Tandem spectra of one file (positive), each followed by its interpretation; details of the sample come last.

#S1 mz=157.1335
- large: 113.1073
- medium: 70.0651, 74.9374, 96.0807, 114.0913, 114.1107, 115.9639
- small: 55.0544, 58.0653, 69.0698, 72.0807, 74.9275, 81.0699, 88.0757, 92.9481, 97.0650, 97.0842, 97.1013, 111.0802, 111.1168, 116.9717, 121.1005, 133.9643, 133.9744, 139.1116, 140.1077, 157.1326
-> C8H17N2O+; most likely C8H16N2O as [M+H]+. No structure assigned. (p = 0.75). Retention 1165 s. CE 40.
Assigned peaks: 157.1326 = C8H17N2O+ precursor; 114.0913 = C6H12NO+ (C2H5N lost); 113.1073 = C6H13N2+ (C2H4O lost); 96.0807 = C6H10N+ (C2H7NO lost); 72.0807 = C4H10N+ (C4H7NO lost); 70.0651 = C4H8N+ (C4H9NO lost); 69.0698 = C5H9+ (C3H8N2O lost)

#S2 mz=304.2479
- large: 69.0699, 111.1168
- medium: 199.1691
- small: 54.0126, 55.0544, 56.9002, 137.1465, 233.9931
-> [M+NH4]+ of C16H30O4; probably 2,2,4-Trimethyl-1,3-pentadienol diisobutyrate, CC(C)C(=O)OCC(C)(C)C(OC(=O)C(C)C)C(C)C or a near isomer. (p = 0.89). Retention 1165 s. CE 40.
Possible structures for C16H30O4 [M+NH4]+ (probability): 2,2,4-Trimethyl-1,3-pentadienol diisobutyrate, CC(C)C(=O)OCC(C)(C)C(OC(=O)C(C)C)C(C)C 0.45; something else 0.55
Assigned peaks: 199.1691 = C12H23O2+ (C4H11NO2 lost); 111.1168 = C8H15+ (C8H19NO4 lost); 69.0699 = C5H9+; 55.0544 = C4H7+

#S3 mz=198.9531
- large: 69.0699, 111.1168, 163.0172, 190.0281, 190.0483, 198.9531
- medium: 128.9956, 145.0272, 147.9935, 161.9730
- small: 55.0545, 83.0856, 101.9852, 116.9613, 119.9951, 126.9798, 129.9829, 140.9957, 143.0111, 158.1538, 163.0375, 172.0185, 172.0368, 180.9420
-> Ion formula CH6NaO6P2+; adduct and structure open. This scan alone may not settle the call. Some main peaks are unassigned, so the spectrum may be mixed. The spectrum may be mixed. Retention 1165 s. CE 40.

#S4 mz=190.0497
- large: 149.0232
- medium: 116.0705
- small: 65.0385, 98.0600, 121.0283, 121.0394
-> Ion formula probably C10H8NO3+. (p = 0.86) The spectrum may be mixed. Retention 1166 s. CE 40.
Assigned peaks: 149.0232 = C8H5O3+ (C2H3N lost); 121.0283 = C7H5O2+ (C3H3NO lost)

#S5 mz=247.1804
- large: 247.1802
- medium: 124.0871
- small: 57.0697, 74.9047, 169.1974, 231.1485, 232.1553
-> Low-mass fragments fit 57.0697 C4H9+. Retention 1166 s. CE 40.

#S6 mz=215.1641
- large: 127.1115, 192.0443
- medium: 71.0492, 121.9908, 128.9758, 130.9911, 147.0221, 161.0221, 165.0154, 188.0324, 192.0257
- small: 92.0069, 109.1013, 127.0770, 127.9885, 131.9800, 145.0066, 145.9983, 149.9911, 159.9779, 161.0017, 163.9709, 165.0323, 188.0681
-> Ion formula probably C12H23O3+. Some main peaks are unassigned, so the spectrum may be mixed. The spectrum may be mixed. Retention 1166 s. CE 40.

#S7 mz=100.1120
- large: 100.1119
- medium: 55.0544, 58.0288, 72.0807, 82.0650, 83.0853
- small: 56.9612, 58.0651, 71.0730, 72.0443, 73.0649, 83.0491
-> Ion formula probably C6H14N+. The call may need more than this one scan. (p = 0.77) The spectrum may be mixed. Retention 1166 s. CE 40.
Possible structures for C6H13N [M+H]+ (probability): Cyclohexylamine, NC1CCCCC1 0.24; 2,2,3-trimethylcyclopropan-1-amine, CC1C(N)C1(C)C 0.03; something else 0.73
Assigned peaks: 100.1119 = C6H14N+ precursor; 83.0853 = C6H11+ (NH3 lost); 72.0807 = C4H10N+ (C2H4 lost); 58.0651 = C3H8N+ (C3H6 lost); 55.0544 = C4H7+ (C2H7N lost)

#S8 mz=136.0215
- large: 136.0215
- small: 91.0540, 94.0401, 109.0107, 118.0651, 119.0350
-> Ion formula probably C7H6NS+. The spectrum may be mixed. Retention 1167 s. CE 40.

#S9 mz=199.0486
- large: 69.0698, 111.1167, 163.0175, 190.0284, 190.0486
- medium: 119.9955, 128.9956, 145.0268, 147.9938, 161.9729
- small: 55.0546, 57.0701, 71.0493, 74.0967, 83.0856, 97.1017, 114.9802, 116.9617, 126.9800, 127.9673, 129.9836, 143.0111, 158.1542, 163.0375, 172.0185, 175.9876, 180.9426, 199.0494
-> Unassigned. The spectrum may be mixed. Retention 1167 s. CE 40.

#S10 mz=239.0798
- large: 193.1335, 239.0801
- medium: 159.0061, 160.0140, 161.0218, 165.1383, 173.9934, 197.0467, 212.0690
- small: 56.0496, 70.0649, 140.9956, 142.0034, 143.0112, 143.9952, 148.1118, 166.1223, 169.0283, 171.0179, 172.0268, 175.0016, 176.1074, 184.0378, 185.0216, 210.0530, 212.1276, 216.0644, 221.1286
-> Losses from the precursor: HCN to 212.0690. Low-mass fragments fit 70.0649 C4H8N+, 56.0496 C3H6N+. Retention 1167 s. CE 40.

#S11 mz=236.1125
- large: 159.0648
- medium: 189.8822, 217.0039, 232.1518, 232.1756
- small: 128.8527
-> Tentatively triacetin, CC(=O)OCC(COC(C)=O)OC(C)=O (C9H14O6, [M+NH4]+). (p = 0.53). Retention 1167 s. CE 40.
Possible structures for C9H14O6 [M+NH4]+ (probability): triacetin, CC(=O)OCC(COC(C)=O)OC(C)=O 0.53; something else 0.47
Assigned peaks: 159.0648 = C7H11O4+ (C2H7NO2 lost)

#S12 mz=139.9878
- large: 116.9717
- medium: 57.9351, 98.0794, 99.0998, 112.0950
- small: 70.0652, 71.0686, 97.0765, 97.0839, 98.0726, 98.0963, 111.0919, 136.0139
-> Unassigned. The spectrum may be mixed. Retention 1167 s. CE 40.

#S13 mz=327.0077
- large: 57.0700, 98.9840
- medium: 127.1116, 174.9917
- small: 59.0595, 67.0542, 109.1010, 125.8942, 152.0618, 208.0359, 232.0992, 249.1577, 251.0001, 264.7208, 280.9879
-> Ion formula probably C9H19Cl3O4P+. (p = 0.62) The spectrum may be mixed. Retention 1168 s. CE 40.
Assigned peaks: 127.1116 = C8H15O+ (CH4Cl3O3P lost); 109.1010 = C8H13+; 67.0542 = C5H7+; 57.0700 = C4H9+

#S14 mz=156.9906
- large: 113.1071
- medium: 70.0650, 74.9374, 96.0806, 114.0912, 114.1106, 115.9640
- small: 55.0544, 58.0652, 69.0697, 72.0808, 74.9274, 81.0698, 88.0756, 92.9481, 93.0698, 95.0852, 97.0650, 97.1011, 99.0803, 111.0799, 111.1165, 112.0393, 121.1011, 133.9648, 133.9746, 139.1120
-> Not annotated. The spectrum may be mixed. Retention 1168 s. CE 40.

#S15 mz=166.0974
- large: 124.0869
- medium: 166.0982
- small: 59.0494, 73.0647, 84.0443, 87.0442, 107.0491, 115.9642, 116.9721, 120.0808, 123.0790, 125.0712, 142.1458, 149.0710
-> C8H12N3O+; most likely C8H11N3O as [M+H]+. No structure assigned. (p = 0.83) The spectrum may be mixed. Retention 1168 s. CE 40.
Assigned peaks: 166.0982 = C8H12N3O+ precursor; 125.0712 = C6H9N2O+ (C2H3N lost); 124.0869 = C6H10N3+ (C2H2O lost); 107.0491 = C7H7O+ (CH5N3 lost); 73.0647 = C4H9O+ (C4H3N3 lost)

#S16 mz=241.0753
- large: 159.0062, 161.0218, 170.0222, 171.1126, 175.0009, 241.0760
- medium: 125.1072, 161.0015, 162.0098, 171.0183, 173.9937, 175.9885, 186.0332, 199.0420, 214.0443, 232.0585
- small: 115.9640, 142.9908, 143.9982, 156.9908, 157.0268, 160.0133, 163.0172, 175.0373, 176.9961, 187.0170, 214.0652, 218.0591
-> Low-mass fragments fit 125.1072 C7H13N2+. The spectrum may be mixed. Retention 1168 s. CE 40.

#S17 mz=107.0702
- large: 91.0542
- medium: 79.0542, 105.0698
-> C4H11O3+; most likely C4H10O3 as [M+H]+. No structure assigned. Some main peaks are unassigned, so the spectrum may be mixed. Retention 1168 s. CE 40.

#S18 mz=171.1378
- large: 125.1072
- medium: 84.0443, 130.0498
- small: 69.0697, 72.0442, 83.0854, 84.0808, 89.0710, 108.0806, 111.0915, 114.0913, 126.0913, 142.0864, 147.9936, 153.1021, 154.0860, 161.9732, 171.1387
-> Ion formula probably C10H19O2+. The spectrum may be mixed. Retention 1169 s. CE 40.

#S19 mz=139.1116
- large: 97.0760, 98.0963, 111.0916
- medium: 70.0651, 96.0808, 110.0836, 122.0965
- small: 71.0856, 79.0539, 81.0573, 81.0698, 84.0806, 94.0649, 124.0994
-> Low-mass fragments fit 111.0916 C6H11N2+, 98.0963 C6H12N+, 97.0760 C5H9N2+, 96.0808 C6H10N+, 94.0649 C6H8N+, 84.0806 C5H10N+, 81.0698 C6H9+, 79.0539 C6H7+, 71.0856 C5H11+, 70.0651 C4H8N+. Commonly read as 70.0651 (proline immonium), though other structures fit. The spectrum may be mixed. Retention 1169 s. CE 40.

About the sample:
Acquired on: Thermo Q Exactive HF-X Orbitrap
Run type: pooled QC
Method: data-dependent MS/MS, positive mode
Run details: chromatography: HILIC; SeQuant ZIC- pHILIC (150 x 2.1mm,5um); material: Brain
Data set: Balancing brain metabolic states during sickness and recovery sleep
